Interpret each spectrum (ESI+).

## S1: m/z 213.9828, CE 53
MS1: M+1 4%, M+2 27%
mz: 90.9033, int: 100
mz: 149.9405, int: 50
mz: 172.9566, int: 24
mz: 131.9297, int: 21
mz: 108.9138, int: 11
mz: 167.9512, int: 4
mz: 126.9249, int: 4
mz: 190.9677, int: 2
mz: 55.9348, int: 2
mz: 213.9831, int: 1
Reads as inorganic or metal-containing ion. Confidence 0.80. It comes off at 5.4 min.

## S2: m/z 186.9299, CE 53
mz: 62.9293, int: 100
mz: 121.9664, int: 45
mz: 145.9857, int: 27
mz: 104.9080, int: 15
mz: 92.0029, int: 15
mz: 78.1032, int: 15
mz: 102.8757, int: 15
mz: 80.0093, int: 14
Reads as inorganic or metal-containing ion. Confidence 0.80. It comes off at 5.4 min.

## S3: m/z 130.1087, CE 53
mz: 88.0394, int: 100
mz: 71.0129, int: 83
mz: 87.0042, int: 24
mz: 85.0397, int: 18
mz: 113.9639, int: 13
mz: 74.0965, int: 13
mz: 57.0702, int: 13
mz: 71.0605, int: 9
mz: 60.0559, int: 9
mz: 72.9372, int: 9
C4H12N5+; most likely C4H11N5 as [M+H]+. No structure assigned. Much of the strong signal is not assigned to this ion. The spectrum may be mixed. It comes off at 5.4 min.

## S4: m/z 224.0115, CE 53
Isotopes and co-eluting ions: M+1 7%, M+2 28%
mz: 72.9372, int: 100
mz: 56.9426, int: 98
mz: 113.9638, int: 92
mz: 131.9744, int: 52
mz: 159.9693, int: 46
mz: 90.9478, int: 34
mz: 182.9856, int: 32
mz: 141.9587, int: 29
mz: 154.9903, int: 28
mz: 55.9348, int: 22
Reads as inorganic or metal-containing ion. Confidence 0.80. It comes off at 5.4 min.

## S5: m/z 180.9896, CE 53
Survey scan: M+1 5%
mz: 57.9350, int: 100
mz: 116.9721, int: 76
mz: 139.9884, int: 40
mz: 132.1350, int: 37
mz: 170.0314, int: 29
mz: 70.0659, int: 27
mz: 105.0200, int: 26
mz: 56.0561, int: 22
Reads as inorganic or metal-containing ion. Confidence 0.80. It comes off at 5.5 min.

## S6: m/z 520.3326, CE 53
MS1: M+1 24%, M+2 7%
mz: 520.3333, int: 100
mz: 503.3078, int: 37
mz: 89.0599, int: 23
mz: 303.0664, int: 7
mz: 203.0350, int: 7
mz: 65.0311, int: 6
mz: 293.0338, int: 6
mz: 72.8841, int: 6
Mass differences fit NH3 to 503.3078. No formula scored well. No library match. It comes off at 5.5 min.

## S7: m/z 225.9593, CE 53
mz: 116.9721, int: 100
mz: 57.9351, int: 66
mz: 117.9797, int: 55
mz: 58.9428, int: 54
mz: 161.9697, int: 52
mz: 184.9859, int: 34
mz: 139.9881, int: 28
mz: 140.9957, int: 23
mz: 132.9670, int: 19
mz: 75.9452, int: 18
Reads as inorganic or metal-containing ion. Confidence 0.80. It comes off at 5.5 min.

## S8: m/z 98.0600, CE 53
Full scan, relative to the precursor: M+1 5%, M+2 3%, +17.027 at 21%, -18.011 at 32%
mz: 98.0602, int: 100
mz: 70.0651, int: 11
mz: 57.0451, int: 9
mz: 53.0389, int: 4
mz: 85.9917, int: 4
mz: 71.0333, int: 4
Composition C5H8NO+; not identified further. It comes off at 5.5 min.

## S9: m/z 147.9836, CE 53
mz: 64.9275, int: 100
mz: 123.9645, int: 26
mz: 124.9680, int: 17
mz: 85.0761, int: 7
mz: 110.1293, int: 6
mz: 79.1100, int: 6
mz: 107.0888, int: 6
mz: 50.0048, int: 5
Reads as inorganic or metal-containing ion. Confidence 0.80. It comes off at 5.6 min.

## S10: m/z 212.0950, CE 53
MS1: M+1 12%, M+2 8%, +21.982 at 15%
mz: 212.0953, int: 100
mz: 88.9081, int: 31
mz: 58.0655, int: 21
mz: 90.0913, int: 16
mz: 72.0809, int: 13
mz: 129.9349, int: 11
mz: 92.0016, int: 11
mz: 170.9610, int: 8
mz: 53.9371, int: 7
Composition C7H18NO4S+; not identified further. It comes off at 5.6 min.

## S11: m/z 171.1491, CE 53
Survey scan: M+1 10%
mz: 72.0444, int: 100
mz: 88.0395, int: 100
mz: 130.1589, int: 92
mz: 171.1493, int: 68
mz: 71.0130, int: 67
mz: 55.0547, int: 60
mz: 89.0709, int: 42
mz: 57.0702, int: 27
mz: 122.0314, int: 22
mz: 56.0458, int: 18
Best ion formula, uncertain: C9H19N2O+. This spectrum alone may not be enough to confirm it. Much of the strong signal is not assigned to this ion. It comes off at 5.6 min.

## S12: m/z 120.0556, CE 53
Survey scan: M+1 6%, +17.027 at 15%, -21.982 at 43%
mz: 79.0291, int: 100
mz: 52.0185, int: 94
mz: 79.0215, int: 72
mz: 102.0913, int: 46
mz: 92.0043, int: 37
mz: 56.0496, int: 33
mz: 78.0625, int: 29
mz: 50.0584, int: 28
Composition C6H6N3+; not identified further. It comes off at 5.6 min.

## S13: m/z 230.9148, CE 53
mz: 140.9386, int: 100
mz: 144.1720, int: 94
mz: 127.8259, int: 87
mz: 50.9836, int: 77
Reads as inorganic or metal-containing ion. Confidence 0.65. It comes off at 5.6 min.

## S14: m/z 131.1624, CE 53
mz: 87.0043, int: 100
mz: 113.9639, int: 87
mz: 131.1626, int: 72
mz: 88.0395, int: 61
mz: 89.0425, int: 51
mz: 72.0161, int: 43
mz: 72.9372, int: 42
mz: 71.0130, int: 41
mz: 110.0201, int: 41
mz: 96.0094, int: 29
Best ion formula, uncertain: C8H20N+. What was isolated is the M+1 isotope of that ion. The spectrum may be mixed. It comes off at 5.6 min.

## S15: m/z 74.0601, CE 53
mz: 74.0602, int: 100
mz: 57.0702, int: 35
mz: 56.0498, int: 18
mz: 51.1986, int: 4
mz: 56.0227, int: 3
C3H8NO+; most likely C3H7NO as [M+H]+. No structure assigned. The spectrum may be mixed. It comes off at 5.7 min.

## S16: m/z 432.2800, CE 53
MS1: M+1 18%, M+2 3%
mz: 415.2536, int: 100 = C18H39O10+
mz: 432.2806, int: 91 = precursor
mz: 89.0597, int: 55 = C4H9O2+
mz: 177.1118, int: 9 = C8H17O4+
mz: 296.3544, int: 6
mz: 315.9563, int: 6
Tentatively Nonaethylene glycol, OCCOCCOCCOCCOCCOCCOCCOCCOCCO or a related isomer (C18H38O10, [M+NH4]+). This scan alone may not settle the call. Confidence 0.67. It comes off at 5.8 min.
Chance of each structure for C18H38O10 [M+NH4]+: Nonaethylene glycol, OCCOCCOCCOCCOCCOCCOCCOCCOCCO 0.33; not listed 0.67

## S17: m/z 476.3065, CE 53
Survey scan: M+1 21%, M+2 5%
mz: 476.3065, int: 100 = precursor
mz: 459.2795, int: 60 = C20H43O11+
mz: 89.0598, int: 53 = C4H9O2+
mz: 87.0443, int: 9 = C4H7O2+
mz: 194.9359, int: 7
mz: 314.6652, int: 7
mz: 98.8543, int: 7
mz: 52.9228, int: 6
[M+NH4]+ of C20H42O11; probably decaethylene glycol, OCCOCCOCCOCCOCCOCCOCCOCCOCCOCCO or a near isomer. Confidence 0.71. It comes off at 5.8 min.
Chance of each structure for C20H42O11 [M+NH4]+: decaethylene glycol, OCCOCCOCCOCCOCCOCCOCCOCCOCCOCCO 0.47; not listed 0.53

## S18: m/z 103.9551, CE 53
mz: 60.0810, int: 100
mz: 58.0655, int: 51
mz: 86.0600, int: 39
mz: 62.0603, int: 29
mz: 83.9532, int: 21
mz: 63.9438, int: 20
No formula scored well. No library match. It comes off at 5.8 min.

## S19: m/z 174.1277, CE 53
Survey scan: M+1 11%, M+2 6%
mz: 174.1279, int: 100 = precursor
mz: 144.0815, int: 29 = C10H10N+
mz: 132.0811, int: 29 = C9H10N+
mz: 117.0583, int: 23 = C8H7N+•
mz: 92.0048, int: 15
mz: 75.9722, int: 14
C12H16N+; most likely C12H15N as [M+H]+. No structure assigned. Confidence 0.79. It comes off at 5.9 min.
Chance of each structure for C12H15N [M+H]+: 2,2,4-Trimethyl-1,2-dihydroquinoline, CC1=CC(C)(C)Nc2ccccc21 0.26; 1'-ethyl-1',2'-dihydrospiro[cyclopropane-1,3'-indole], CCN1CC2(CC2)c2ccccc21 0.06; 1,2,6-trimethyl-2H-quinoline, Cc1ccc2c(c1)C=CC(C)N2C 0.05; not listed 0.63

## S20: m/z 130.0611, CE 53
mz: 88.0394, int: 100 = C3H6NO2+
mz: 71.0129, int: 80 = C3H3O2+
mz: 87.0041, int: 25
mz: 85.0398, int: 23 = C3H5N2O+
mz: 113.9638, int: 21
mz: 57.0703, int: 14
mz: 74.0965, int: 13
mz: 71.0605, int: 12 = C3H7N2+
mz: 72.9372, int: 12
mz: 110.0201, int: 10
Best ion formula, uncertain: C4H8N3O2+. This spectrum alone may not be enough to confirm it. Confidence 0.84. The spectrum may be mixed. It comes off at 5.9 min.

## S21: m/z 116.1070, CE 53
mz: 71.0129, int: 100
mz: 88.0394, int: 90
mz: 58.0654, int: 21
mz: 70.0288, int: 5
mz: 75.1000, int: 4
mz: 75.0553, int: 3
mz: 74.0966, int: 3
Best ion formula, uncertain: C6H14NO+. Much of the strong signal is not assigned to this ion. The spectrum may be mixed. It comes off at 5.9 min.

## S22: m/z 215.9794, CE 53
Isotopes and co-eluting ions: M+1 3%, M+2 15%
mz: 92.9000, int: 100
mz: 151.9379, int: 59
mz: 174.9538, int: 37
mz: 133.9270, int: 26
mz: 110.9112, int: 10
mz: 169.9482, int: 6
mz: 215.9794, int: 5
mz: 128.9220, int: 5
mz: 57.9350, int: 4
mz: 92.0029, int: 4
Reads as inorganic or metal-containing ion. Confidence 0.80. It comes off at 6.0 min.

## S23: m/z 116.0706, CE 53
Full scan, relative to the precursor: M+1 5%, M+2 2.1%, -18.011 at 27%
mz: 71.0129, int: 100 = C3H3O2+
mz: 88.0394, int: 79 = C3H6NO2+
mz: 58.0655, int: 41 = C3H8N+
mz: 116.0708, int: 12 = precursor
mz: 75.0555, int: 6
mz: 99.0810, int: 4
mz: 56.0497, int: 4
mz: 100.9768, int: 3
mz: 76.0607, int: 3
C5H10NO2+; most likely C5H9NO2 as [M+H]+. No structure assigned. Confidence 0.88. It comes off at 6.1 min.
Chance of each structure for C5H9NO2 [M+H]+: 3-ethoxyprop-2-enamide, CCOC=CC(N)=O 0.10; not listed 0.90

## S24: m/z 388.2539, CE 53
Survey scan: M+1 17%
mz: 371.2274, int: 100 = C16H35O9+
mz: 89.0599, int: 41 = C4H9O2+
mz: 388.2540, int: 33 = precursor
mz: 92.0002, int: 10
mz: 92.0052, int: 9
mz: 133.0860, int: 9 = C6H13O3+
[M+NH4]+ of C16H34O9; probably Octaethylene glycol, OCCOCCOCCOCCOCCOCCOCCOCCO or a near isomer. Confidence 0.84. It comes off at 6.1 min.
Chance of each structure for C16H34O9 [M+NH4]+: Octaethylene glycol, OCCOCCOCCOCCOCCOCCOCCOCCO 0.37; not listed 0.63

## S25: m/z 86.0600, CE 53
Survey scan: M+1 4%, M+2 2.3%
mz: 86.0601, int: 100 = precursor
mz: 58.0654, int: 12 = C3H8N+
mz: 55.0544, int: 2
Composition C4H8NO+; not identified further. This scan alone may not settle the call. Confidence 0.94. It comes off at 6.1 min.
Chance of each structure for C4H7NO [M+H]+: 1,3-dimethylaziridin-2-one, CC1C(=O)N1C 0.10; 3-ethylaziridin-2-one, CCC1NC1=O 0.04; not listed 0.86

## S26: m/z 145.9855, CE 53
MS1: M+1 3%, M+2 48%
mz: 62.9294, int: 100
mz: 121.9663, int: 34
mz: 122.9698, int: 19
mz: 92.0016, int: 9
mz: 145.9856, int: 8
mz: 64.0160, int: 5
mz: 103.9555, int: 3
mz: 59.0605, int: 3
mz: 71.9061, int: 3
Reads as inorganic or metal-containing ion. Confidence 0.80. It comes off at 6.1 min.

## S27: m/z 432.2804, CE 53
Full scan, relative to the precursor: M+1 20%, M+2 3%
mz: 415.2543, int: 100 = C18H39O10+
mz: 432.2808, int: 79 = precursor
mz: 89.0598, int: 65 = C4H9O2+
mz: 268.2190, int: 9
mz: 133.0864, int: 9 = C6H13O3+
mz: 199.8808, int: 9
mz: 177.1122, int: 8 = C8H17O4+
[M+NH4]+ of C18H38O10; probably Nonaethylene glycol, OCCOCCOCCOCCOCCOCCOCCOCCOCCO or a near isomer. Class: Organooxygen compounds. Confidence 0.81. It comes off at 6.2 min.
Chance of each structure for C18H38O10 [M+NH4]+: Nonaethylene glycol, OCCOCCOCCOCCOCCOCCOCCOCCOCCO 0.42; not listed 0.58

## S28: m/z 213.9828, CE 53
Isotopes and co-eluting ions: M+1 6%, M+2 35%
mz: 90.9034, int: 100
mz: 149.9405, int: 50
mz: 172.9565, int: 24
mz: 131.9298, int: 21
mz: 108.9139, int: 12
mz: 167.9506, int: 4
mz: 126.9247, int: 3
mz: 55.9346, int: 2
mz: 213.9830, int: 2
Reads as inorganic or metal-containing ion. Confidence 0.80. It comes off at 6.2 min.

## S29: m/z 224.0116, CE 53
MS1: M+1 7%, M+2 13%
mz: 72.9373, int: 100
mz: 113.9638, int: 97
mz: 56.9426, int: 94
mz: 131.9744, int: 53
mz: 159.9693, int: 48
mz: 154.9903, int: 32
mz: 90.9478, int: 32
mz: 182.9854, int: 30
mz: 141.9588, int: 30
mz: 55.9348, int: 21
Reads as inorganic or metal-containing ion. Confidence 0.80. It comes off at 6.2 min.

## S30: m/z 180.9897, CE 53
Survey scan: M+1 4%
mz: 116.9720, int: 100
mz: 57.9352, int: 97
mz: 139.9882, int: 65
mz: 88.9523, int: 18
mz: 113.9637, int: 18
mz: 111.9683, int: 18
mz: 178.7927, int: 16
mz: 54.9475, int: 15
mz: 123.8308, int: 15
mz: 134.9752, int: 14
Reads as inorganic or metal-containing ion. Confidence 0.80. It comes off at 6.2 min.

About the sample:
MS platform: Thermo Q Exactive Orbitrap
Run type: blank
Data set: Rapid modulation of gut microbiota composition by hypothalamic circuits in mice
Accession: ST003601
